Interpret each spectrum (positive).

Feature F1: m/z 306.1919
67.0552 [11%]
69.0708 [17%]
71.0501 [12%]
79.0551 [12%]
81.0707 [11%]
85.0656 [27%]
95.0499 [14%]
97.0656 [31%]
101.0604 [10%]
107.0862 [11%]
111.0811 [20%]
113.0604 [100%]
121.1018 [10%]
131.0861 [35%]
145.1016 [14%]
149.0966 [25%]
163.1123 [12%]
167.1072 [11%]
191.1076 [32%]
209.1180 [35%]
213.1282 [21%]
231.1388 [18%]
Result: C14H28NO6+; most likely C14H24O6 as [M+NH4]+. No structure assigned. Retention 869 s.
Annotated peaks: 67.0552 = C5H7+ | 69.0708 = C5H9+ | 71.0501 = C4H7O+ | 79.0551 = C6H7+ | 81.0707 = C6H9+ | 85.0656 = C5H9O+ | 95.0499 = C6H7O+ | 97.0656 = C6H9O+ | 101.0604 = C5H9O2+ | 107.0862 = C8H11+ (C6H17NO6 lost) | 111.0811 = C7H11O+ (C7H17NO5 lost) | 113.0604 = C6H9O2+ (C8H19NO4 lost) | 121.1018 = C9H13+ (C5H15NO6 lost) | 131.0861 = C10H11+ (C4H17NO6 lost) | 145.1016 = C11H13+ (C3H15NO6 lost) | 149.0966 = C10H13O+ (C4H15NO5 lost) | 163.1123 = C11H15O+ (C3H13NO5 lost) | 167.1072 = C10H15O2+ (C4H13NO4 lost) | 191.1076 = C12H15O2+ (C2H13NO4 lost) | 209.1180 = C12H17O3+ (C2H11NO3 lost)

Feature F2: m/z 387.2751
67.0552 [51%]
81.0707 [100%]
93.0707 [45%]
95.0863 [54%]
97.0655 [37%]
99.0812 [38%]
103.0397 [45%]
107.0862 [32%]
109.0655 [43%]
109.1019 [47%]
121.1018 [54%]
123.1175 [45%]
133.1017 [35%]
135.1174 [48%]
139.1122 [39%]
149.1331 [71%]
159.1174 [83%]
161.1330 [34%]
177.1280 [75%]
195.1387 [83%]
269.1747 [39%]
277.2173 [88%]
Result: Tentatively the lipid MG 18:2;O2 (C21H38O6, [M+H]+). Retention 870 s.
Annotated peaks: 67.0552 = C5H7+ | 81.0707 = C6H9+ | 93.0707 = C7H9+ | 95.0863 = C7H11+ | 97.0655 = C6H9O+ | 99.0812 = C6H11O+ | 103.0397 = C4H7O3+ | 107.0862 = C8H11+ | 109.0655 = C7H9O+ | 109.1019 = C8H13+ | 121.1018 = C9H13+ | 123.1175 = C9H15+ | 133.1017 = C10H13+ | 135.1174 = C10H15+ | 139.1122 = C9H15O+ | 149.1331 = C11H17+ | 159.1174 = C12H15+ | 161.1330 = C12H17+ | 177.1280 = C12H17O+ | 195.1387 = C12H19O2+ (C9H20O4 lost) | 277.2173 = C18H29O2+ (C3H10O4 lost)

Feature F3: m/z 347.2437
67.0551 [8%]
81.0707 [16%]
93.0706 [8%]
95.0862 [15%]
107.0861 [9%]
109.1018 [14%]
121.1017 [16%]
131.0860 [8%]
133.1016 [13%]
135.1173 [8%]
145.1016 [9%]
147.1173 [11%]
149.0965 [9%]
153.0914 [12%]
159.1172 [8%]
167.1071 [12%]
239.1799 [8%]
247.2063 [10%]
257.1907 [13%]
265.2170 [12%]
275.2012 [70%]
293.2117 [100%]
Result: C18H35O6+; most likely C18H34O6 as [M+H]+. No structure assigned. Class: Fatty Acyls. Retention 873 s.
Annotated peaks: 67.0551 = C5H7+ | 81.0707 = C6H9+ | 93.0706 = C7H9+ | 95.0862 = C7H11+ | 107.0861 = C8H11+ | 109.1018 = C8H13+ | 121.1017 = C9H13+ | 131.0860 = C10H11+ | 133.1016 = C10H13+ | 135.1173 = C10H15+ | 145.1016 = C11H13+ | 147.1173 = C11H15+ | 149.0965 = C10H13O+ (C8H22O5 lost) | 153.0914 = C9H13O2+ (C9H22O4 lost) | 159.1172 = C12H15+ (C6H20O6 lost) | 167.1071 = C10H15O2+ (C8H20O4 lost) | 247.2063 = C17H27O+ (CH8O5 lost) | 257.1907 = C18H25O+ (H10O5 lost) | 265.2170 = C17H29O2+ (CH6O4 lost) | 275.2012 = C18H27O2+ (H8O4 lost) | 293.2117 = C18H29O3+ (3 H2O lost)
Structure candidates for C18H34O6 [M+H]+, most likely first: Phloionic acid, O=C(O)CCCCCCCC(O)C(O)CCCCCCCC(=O)O 0.30 | other 0.70

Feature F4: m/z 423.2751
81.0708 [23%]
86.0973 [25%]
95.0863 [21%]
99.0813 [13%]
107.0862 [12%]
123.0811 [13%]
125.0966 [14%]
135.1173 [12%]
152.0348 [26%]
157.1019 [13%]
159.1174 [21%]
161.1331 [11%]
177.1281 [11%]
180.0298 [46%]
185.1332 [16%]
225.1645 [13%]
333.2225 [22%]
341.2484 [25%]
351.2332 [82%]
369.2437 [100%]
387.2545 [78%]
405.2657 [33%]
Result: Precursor loses H2O to 405.2657, 2 H2O to 387.2545, 3 H2O to 369.2437. Low-mass fragments fit 161.1331 C12H17+, 159.1174 C12H15+, 157.1019 C12H13+, 135.1173 C10H15+, 125.0966 C8H13O+, 123.0811 C8H11O+, 107.0862 C8H11+, 99.0813 C6H11O+, 95.0863 C7H11+, 86.0973 C5H12N+, 81.0708 C6H9+. Commonly read as 86.0973 (leucine or isoleucine immonium), though other structures fit. Retention 875 s.

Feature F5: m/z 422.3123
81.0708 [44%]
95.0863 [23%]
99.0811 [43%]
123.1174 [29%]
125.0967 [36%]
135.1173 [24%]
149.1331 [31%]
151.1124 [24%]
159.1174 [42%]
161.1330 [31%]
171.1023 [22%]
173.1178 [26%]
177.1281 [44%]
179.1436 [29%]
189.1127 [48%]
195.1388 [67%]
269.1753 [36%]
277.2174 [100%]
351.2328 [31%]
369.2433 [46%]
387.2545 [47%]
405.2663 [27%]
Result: Tentatively the lipid MG 18:1;O3 (C21H40O7, [M+NH4]+). Retention 875 s.
Annotated peaks: 81.0708 = C6H9+ | 95.0863 = C7H11+ | 99.0811 = C6H11O+ | 123.1174 = C9H15+ | 125.0967 = C8H13O+ | 135.1173 = C10H15+ | 149.1331 = C11H17+ | 151.1124 = C10H15O+ | 159.1174 = C12H15+ | 161.1330 = C12H17+ | 171.1023 = C9H15O3+ | 173.1178 = C9H17O3+ | 177.1281 = C12H17O+ | 179.1436 = C12H19O+ | 189.1127 = C9H17O4+ | 195.1388 = C12H19O2+ | 277.2174 = C18H29O2+ (C3H15NO5 lost)

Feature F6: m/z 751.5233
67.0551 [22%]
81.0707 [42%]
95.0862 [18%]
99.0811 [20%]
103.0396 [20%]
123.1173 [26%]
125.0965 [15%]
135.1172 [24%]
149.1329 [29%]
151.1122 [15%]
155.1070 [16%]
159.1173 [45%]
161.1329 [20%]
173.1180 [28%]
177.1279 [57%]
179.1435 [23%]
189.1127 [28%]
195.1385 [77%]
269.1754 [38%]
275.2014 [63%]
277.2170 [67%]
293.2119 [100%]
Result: Candidate ion formulas, none certain: C39H75O13+ (100% of fragment height). Low-mass fragments fit 161.1329 C12H17+, 159.1173 C12H15+, 149.1329 C11H17+, 135.1172 C10H15+, 123.1173 C9H15+, 103.0396 C4H7O3+, 99.0811 C6H11O+, 95.0862 C7H11+, 81.0707 C6H9+, 67.0551 C5H7+. Retention 875 s.

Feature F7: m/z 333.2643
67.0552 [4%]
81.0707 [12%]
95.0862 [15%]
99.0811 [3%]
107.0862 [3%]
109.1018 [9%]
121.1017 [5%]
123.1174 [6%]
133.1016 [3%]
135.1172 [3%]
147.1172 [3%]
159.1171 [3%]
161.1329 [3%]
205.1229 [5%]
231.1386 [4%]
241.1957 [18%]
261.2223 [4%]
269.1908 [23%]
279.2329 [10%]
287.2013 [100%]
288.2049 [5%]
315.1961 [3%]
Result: C18H37O5+; most likely C18H36O5 as [M+H]+. No structure assigned. Some main peaks are unassigned, so the spectrum may be mixed. Retention 876 s.

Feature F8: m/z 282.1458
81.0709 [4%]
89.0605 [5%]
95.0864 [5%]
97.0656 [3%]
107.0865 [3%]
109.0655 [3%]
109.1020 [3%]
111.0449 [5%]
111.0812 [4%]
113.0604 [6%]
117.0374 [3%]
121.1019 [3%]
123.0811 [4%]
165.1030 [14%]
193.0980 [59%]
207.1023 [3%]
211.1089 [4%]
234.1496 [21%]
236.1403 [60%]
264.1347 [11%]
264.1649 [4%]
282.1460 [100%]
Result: C13H20N3O4+; most likely C13H19N3O4 as [M+H]+. No structure assigned. Class: Carboxylic acids and derivatives. Retention 876 s.
Annotated peaks: 81.0709 = C6H9+ | 89.0605 = C4H9O2+ (C9H11N3O2 lost) | 95.0864 = C7H11+ (C6H9N3O4 lost) | 97.0656 = C6H9O+ (C7H11N3O3 lost) | 107.0865 = C8H11+ (C5H9N3O4 lost) | 109.0655 = C7H9O+ (C6H11N3O3 lost) | 109.1020 = C8H13+ (C5H7N3O4 lost) | 111.0449 = C6H7O2+ (C7H13N3O2 lost) | 111.0812 = C7H11O+ (C6H9N3O3 lost) | 113.0604 = C6H9O2+ (C7H11N3O2 lost) | 121.1019 = C9H13+ (C4H7N3O4 lost) | 123.0811 = C8H11O+ (C5H9N3O3 lost) | 165.1030 = C9H13N2O+ (C4H7NO3 lost) | 193.0980 = C10H13N2O2+ (C3H7NO2 lost) | 207.1023 = C12H15O3+ (CH5N3O lost) | 211.1089 = C10H15N2O3+ (C3H5NO lost) | 236.1403 = C12H18N3O2+ (CH2O2 lost) | 264.1347 = C13H18N3O3+ (H2O lost) | 282.1460 = precursor

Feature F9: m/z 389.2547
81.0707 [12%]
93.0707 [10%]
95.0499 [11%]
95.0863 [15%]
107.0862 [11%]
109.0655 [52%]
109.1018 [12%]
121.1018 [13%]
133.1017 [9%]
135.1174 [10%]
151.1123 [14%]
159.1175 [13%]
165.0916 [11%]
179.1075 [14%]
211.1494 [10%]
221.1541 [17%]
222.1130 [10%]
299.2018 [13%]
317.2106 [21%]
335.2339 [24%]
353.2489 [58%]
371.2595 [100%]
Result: Low-mass fragments fit 159.1175 C12H15+, 135.1174 C10H15+, 133.1017 C10H13+, 121.1018 C9H13+, 109.1018 C8H13+, 109.0655 C7H9O+, 107.0862 C8H11+, 95.0863 C7H11+, 95.0499 C6H7O+, 93.0707 C7H9+, 81.0707 C6H9+. Retention 877 s.

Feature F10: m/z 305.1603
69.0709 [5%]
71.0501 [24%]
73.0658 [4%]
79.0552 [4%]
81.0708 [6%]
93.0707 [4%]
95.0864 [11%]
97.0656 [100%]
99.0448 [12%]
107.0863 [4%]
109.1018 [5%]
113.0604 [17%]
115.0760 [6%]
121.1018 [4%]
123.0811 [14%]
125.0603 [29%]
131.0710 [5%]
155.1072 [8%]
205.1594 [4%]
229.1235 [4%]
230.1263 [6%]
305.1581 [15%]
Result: Best ion formula, uncertain: C14H25O7+. Retention 878 s.
Annotated peaks: 69.0709 = C5H9+ | 71.0501 = C4H7O+ | 73.0658 = C4H9O+ | 81.0708 = C6H9+ | 93.0707 = C7H9+ | 95.0864 = C7H11+ | 97.0656 = C6H9O+ | 99.0448 = C5H7O2+ | 109.1018 = C8H13+ (C6H12O7 lost) | 113.0604 = C6H9O2+ (C8H16O5 lost) | 115.0760 = C6H11O2+ (C8H14O5 lost) | 121.1018 = C9H13+ (C5H12O7 lost) | 123.0811 = C8H11O+ (C6H14O6 lost) | 125.0603 = C7H9O2+ (C7H16O5 lost) | 131.0710 = C6H11O3+ (C8H14O4 lost) | 155.1072 = C9H15O2+ (C5H10O5 lost) | 305.1581 = precursor

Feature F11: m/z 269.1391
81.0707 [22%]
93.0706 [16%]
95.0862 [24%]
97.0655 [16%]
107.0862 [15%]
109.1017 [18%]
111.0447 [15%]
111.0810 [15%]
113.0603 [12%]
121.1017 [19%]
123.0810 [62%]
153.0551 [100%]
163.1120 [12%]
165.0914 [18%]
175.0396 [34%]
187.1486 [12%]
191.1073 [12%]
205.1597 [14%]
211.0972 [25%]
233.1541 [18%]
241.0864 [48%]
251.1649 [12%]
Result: C14H21O5+; most likely C14H20O5 as [M+H]+. No structure assigned. Retention 879 s.
Annotated peaks: 81.0707 = C6H9+ (C8H12O5 lost) | 93.0706 = C7H9+ (C7H12O5 lost) | 95.0862 = C7H11+ (C7H10O5 lost) | 97.0655 = C6H9O+ (C8H12O4 lost) | 107.0862 = C8H11+ (C6H10O5 lost) | 109.1017 = C8H13+ (C6H8O5 lost) | 111.0447 = C6H7O2+ (C8H14O3 lost) | 111.0810 = C7H11O+ (C7H10O4 lost) | 113.0603 = C6H9O2+ (C8H12O3 lost) | 121.1017 = C9H13+ (C5H8O5 lost) | 123.0810 = C8H11O+ (C6H10O4 lost) | 153.0551 = C8H9O3+ (C6H12O2 lost) | 163.1120 = C11H15O+ (C3H6O4 lost) | 165.0914 = C10H13O2+ (C4H8O3 lost) | 191.1073 = C12H15O2+ (C2H6O3 lost) | 211.0972 = C11H15O4+ (C3H6O lost)

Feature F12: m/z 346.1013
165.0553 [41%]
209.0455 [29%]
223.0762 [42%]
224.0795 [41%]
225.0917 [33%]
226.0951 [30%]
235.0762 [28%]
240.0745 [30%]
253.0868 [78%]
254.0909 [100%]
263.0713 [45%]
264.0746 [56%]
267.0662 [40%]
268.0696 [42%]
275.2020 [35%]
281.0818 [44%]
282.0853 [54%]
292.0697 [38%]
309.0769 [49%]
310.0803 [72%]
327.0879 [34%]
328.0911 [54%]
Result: Best ion formula, uncertain: C18H17O7+. What was isolated is the M+1 isotope of that ion. Retention 879 s.

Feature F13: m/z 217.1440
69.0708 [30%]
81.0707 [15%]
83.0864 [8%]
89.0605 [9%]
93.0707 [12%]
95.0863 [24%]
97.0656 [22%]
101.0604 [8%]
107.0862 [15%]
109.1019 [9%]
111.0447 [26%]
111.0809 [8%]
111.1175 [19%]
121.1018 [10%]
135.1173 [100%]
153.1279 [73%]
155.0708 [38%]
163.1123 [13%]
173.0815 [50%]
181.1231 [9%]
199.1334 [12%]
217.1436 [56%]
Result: [M+H]+ of C11H20O4; best candidate, uncertain: Undecanedioic acid, O=C(O)CCCCCCCCCC(=O)O. Retention 879 s.
Annotated peaks: 69.0708 = C5H9+ (C6H12O4 lost) | 81.0707 = C6H9+ (C5H12O4 lost) | 83.0864 = C6H11+ (C5H10O4 lost) | 89.0605 = C4H9O2+ (C7H12O2 lost) | 93.0707 = C7H9+ (C4H12O4 lost) | 95.0863 = C7H11+ (C4H10O4 lost) | 97.0656 = C6H9O+ (C5H12O3 lost) | 101.0604 = C5H9O2+ (C6H12O2 lost) | 107.0862 = C8H11+ (C3H10O4 lost) | 109.1019 = C8H13+ (C3H8O4 lost) | 111.0447 = C6H7O2+ (C5H14O2 lost) | 111.0809 = C7H11O+ (C4H10O3 lost) | 111.1175 = C8H15+ (C3H6O4 lost) | 121.1018 = C9H13+ (C2H8O4 lost) | 135.1173 = C10H15+ (CH6O4 lost) | 153.1279 = C10H17O+ (CH2O2 + H2O lost) | 155.0708 = C8H11O3+ (C3H10O lost) | 163.1123 = C11H15O+ (3 H2O lost) | 173.0815 = C8H13O4+ (C3H8 lost) | 181.1231 = C11H17O2+ (2 H2O lost) | 199.1334 = C11H19O3+ (H2O lost) | 217.1436 = precursor
Structure candidates for C11H20O4 [M+H]+, most likely first: Undecanedioic acid, O=C(O)CCCCCCCCCC(=O)O 0.65 | other 0.35

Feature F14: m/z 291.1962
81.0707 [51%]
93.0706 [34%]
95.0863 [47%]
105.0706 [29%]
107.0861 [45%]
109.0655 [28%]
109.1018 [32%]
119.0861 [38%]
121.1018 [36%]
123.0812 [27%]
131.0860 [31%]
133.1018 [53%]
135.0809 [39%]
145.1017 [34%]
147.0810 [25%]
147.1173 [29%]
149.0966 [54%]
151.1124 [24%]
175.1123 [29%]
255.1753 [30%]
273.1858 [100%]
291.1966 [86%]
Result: Precursor loses H2O to 273.1858, 2 H2O to 255.1753. Low-mass fragments fit 147.1173 C11H15+, 145.1017 C11H13+, 133.1018 C10H13+, 131.0860 C10H11+, 123.0812 C8H11O+, 121.1018 C9H13+, 119.0861 C9H11+, 109.1018 C8H13+, 109.0655 C7H9O+, 107.0861 C8H11+, 105.0706 C8H9+, 95.0863 C7H11+, 93.0706 C7H9+, 81.0707 C6H9+. Retention 880 s.

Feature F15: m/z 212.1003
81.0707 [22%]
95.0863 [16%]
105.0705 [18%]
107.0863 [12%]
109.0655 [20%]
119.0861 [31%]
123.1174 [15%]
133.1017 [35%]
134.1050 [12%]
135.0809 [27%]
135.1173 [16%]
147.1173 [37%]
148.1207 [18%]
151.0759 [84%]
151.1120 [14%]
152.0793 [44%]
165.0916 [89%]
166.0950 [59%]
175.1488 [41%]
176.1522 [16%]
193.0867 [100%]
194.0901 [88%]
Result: C11H15O4+; most likely C11H14O4 as [M+H]+. No structure assigned. What was isolated is the M+1 isotope of that ion. Retention 883 s.

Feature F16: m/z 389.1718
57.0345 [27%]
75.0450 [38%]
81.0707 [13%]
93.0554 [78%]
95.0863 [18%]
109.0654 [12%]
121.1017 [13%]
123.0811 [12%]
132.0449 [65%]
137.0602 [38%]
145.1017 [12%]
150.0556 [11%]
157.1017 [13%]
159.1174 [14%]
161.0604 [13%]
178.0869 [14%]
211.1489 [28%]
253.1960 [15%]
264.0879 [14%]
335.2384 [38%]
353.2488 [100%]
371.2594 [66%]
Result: Low-mass fragments fit 159.1174 C12H15+, 157.1017 C12H13+, 145.1017 C11H13+, 123.0811 C8H11O+, 121.1017 C9H13+, 109.0654 C7H9O+, 95.0863 C7H11+, 93.0554 C3H9O3+, 81.0707 C6H9+, 75.0450 C3H7O2+, 57.0345 C3H5O+. Retention 883 s.

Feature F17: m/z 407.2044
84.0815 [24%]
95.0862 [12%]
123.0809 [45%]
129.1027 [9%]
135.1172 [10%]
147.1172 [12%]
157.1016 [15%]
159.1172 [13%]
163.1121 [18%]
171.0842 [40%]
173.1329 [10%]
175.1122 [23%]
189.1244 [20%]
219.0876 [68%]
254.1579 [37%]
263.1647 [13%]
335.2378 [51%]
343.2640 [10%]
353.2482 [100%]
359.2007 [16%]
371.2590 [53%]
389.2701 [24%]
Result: Precursor loses CH4S to 359.2007. Low-mass fragments fit 173.1329 C13H17+, 159.1172 C12H15+, 157.1016 C12H13+, 147.1172 C11H15+, 135.1172 C10H15+, 95.0862 C7H11+, 84.0815 C5H10N+. Commonly read as 84.0815 (lysine or pipecolate immonium), though other structures fit. Retention 884 s.

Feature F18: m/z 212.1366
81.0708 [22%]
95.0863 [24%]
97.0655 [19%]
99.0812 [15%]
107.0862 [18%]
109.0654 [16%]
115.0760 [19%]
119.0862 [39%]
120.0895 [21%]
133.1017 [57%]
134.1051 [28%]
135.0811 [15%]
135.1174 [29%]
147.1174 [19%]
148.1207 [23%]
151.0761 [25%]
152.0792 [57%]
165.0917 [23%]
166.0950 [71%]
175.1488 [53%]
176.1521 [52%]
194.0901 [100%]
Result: Composition C12H19O3+; not identified further. What was isolated is the M+1 isotope of that ion. Retention 884 s.

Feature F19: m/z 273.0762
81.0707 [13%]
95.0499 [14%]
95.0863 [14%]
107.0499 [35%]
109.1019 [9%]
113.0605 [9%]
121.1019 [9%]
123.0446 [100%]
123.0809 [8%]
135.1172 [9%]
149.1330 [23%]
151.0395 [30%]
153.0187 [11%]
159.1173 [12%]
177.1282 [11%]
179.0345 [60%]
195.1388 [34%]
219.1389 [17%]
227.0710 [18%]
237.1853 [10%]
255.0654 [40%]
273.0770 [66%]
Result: Tentatively BIDD:ER0071, O=C1c2c(O)cc(O)cc2OCC1c1ccc(O)cc1 or a related isomer (C15H12O5, [M+H]+). Retention 884 s.
Annotated peaks: 95.0499 = C6H7O+ (C9H6O4 lost) | 107.0499 = C7H7O+ (C8H6O4 lost) | 123.0446 = C7H7O2+ (C8H6O3 lost) | 151.0395 = C8H7O3+ (C7H6O2 lost) | 153.0187 = C7H5O4+ (C8H8O lost) | 179.0345 = C9H7O4+ (C6H6O lost) | 227.0710 = C14H11O3+ (CH2O2 lost) | 273.0770 = precursor
Structure candidates for C15H12O5 [M+H]+, most likely first: BIDD:ER0071, O=C1c2c(O)cc(O)cc2OCC1c1ccc(O)cc1 0.34 | 6-Hydroxydihydrodaidzein, O=C1c2cc(O)c(O)cc2OCC1c1ccc(O)cc1 0.19 | 6,7-dihydroxy-3-(4-hydroxyphenyl)-3,4-dihydrochromen-2-one, O=C1Oc2cc(O)c(O)cc2CC1c1ccc(O)cc1 0.09 | 7,8-dihydroxy-3-(4-hydroxyphenyl)-3,4-dihydrochromen-2-one, O=C1Oc2c(ccc(O)c2O)CC1c1ccc(O)cc1 0.07 | 8-Hydroxydihydrodaidzein, O=C1c2ccc(O)c(O)c2OCC1c1ccc(O)cc1 0.07 | other 0.24

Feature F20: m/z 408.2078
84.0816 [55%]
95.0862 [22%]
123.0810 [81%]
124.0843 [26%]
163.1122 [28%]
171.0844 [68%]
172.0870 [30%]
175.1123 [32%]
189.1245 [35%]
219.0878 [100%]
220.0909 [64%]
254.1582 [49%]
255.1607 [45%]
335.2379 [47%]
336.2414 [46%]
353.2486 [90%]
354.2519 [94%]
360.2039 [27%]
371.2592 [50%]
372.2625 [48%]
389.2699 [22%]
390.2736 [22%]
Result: Low-mass fragments fit 123.0810 C8H11O+, 95.0862 C7H11+, 84.0816 C5H10N+. Commonly read as 84.0816 (lysine or pipecolate immonium), though other structures fit. Retention 886 s.

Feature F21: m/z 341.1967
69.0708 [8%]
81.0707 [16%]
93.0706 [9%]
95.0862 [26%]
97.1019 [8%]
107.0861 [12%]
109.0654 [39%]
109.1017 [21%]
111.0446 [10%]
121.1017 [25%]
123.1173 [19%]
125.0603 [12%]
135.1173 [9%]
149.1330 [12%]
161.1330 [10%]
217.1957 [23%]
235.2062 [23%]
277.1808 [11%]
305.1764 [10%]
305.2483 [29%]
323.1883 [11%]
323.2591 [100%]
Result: Best ion formula, uncertain: C18H29O6+. Retention 887 s.
Annotated peaks: 69.0708 = C5H9+ | 81.0707 = C6H9+ | 93.0706 = C7H9+ | 95.0862 = C7H11+ | 97.1019 = C7H13+ | 107.0861 = C8H11+ | 109.0654 = C7H9O+ | 109.1017 = C8H13+ | 111.0446 = C6H7O2+ | 121.1017 = C9H13+ | 123.1173 = C9H15+ | 125.0603 = C7H9O2+ | 135.1173 = C10H15+ | 149.1330 = C11H17+ (C7H12O6 lost) | 161.1330 = C12H17+ (C6H12O6 lost) | 217.1957 = C16H25+ (C2H4O6 lost) | 235.2062 = C16H27O+ (C2H2O5 lost) | 277.1808 = C17H25O3+ (CH2O2 + H2O lost) | 305.1764 = C18H25O4+ (2 H2O lost) | 323.1883 = C18H27O5+ (H2O lost)

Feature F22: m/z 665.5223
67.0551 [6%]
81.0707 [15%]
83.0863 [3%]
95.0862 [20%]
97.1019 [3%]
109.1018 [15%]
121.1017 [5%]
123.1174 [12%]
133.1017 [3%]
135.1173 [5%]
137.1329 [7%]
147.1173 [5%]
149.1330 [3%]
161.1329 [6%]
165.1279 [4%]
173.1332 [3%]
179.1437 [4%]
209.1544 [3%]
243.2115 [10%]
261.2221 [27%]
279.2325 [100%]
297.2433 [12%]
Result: Best ion formula, uncertain: C36H73O10+. Retention 888 s.
Annotated peaks: 67.0551 = C5H7+ | 81.0707 = C6H9+ | 95.0862 = C7H11+ | 109.1018 = C8H13+ | 121.1017 = C9H13+ | 123.1174 = C9H15+ | 135.1173 = C10H15+ | 137.1329 = C10H17+ | 147.1173 = C11H15+ | 161.1329 = C12H17+ | 179.1437 = C12H19O+ | 243.2115 = C18H27+ | 261.2221 = C18H29O+ | 279.2325 = C18H31O2+ | 297.2433 = C18H33O3+

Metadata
Source: Mus musculus
Mass spectrometer: Q-Exactive
Study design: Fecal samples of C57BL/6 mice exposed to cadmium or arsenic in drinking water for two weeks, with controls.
Strain: C57BL/6
Time: 2 weeks exposure
Medium: drinking water
Material: feces
Method: nanoLC Q-Exactive positive DDA
Title: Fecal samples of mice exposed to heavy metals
